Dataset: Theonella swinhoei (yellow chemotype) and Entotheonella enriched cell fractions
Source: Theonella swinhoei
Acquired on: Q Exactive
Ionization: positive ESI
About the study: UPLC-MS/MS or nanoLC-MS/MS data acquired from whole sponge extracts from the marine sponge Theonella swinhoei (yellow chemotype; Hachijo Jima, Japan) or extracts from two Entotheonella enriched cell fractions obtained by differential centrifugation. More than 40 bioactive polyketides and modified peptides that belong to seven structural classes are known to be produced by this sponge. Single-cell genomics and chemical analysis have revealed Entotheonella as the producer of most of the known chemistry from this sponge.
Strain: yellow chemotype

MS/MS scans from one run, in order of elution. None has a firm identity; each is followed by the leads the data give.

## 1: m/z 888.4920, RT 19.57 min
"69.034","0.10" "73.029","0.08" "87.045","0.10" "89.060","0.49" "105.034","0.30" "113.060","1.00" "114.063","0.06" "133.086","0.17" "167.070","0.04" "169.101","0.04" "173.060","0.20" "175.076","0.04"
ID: Low-mass fragments fit 89.060 C4H9O2+, 87.045 C4H7O2+, 73.029 C3H5O2+.

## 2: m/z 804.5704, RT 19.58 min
"59.050","0.04" [C3H7O+] "69.034","0.12" [C4H5O+] "73.029","0.08" [C3H5O2+] "87.045","0.10" [C4H7O2+] "89.060","0.49" [C4H9O2+] "105.034","0.32" [C7H5O+] "113.060","1.00" [C6H9O2+] "114.063","0.07" "133.086","0.16" "167.070","0.04" "169.101","0.04" "173.060","0.11" "175.075","0.05" [C11H11O2+] "227.200","0.13" [C14H27O2+]
ID: Best ion formula, uncertain: C39H82NO15+. (p = 0.55).
Candidates for C39H78O15 [M+NH4]+, with the chance of each: CCCCCCCCCCCC(=O)OCCOCCOCCOCCOCCOCCOCCOCCOCCOCCOCCOCCOCCOC 27%; none of these 73%

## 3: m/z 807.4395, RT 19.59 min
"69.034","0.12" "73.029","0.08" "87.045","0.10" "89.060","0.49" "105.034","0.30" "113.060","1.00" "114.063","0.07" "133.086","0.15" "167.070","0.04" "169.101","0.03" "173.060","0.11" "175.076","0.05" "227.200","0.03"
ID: Low-mass fragments fit 89.060 C4H9O2+, 87.045 C4H7O2+, 73.029 C3H5O2+.

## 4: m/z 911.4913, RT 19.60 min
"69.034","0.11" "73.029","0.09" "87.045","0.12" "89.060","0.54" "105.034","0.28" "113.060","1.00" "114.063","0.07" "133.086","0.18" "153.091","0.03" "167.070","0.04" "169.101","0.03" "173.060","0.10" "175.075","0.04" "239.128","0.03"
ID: Low-mass fragments fit 89.060 C4H9O2+, 87.045 C4H7O2+, 73.029 C3H5O2+.

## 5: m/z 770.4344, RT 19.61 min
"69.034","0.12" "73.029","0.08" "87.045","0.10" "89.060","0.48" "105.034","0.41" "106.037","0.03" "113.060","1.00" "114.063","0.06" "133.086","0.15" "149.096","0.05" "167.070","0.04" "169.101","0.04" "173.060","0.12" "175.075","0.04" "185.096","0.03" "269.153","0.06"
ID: Low-mass fragments fit 89.060 C4H9O2+, 87.045 C4H7O2+, 73.029 C3H5O2+.

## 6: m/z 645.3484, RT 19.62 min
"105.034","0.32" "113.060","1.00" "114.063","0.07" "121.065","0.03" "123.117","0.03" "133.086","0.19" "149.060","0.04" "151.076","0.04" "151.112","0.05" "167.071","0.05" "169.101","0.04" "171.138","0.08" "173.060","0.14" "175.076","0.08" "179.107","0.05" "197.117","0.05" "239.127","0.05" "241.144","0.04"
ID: Candidate ion formulas, none certain: C32H53O13+ (score 0.16, explains 96%).

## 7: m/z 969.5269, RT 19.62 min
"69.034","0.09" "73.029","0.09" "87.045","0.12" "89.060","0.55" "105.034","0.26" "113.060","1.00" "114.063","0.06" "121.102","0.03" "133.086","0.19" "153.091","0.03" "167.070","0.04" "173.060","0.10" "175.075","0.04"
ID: Low-mass fragments fit 89.060 C4H9O2+, 87.045 C4H7O2+, 73.029 C3H5O2+.

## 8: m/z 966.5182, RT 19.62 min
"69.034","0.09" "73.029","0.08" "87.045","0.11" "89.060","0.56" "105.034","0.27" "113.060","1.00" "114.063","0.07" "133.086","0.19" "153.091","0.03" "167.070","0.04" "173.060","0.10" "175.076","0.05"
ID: Low-mass fragments fit 89.060 C4H9O2+, 87.045 C4H7O2+, 73.029 C3H5O2+.
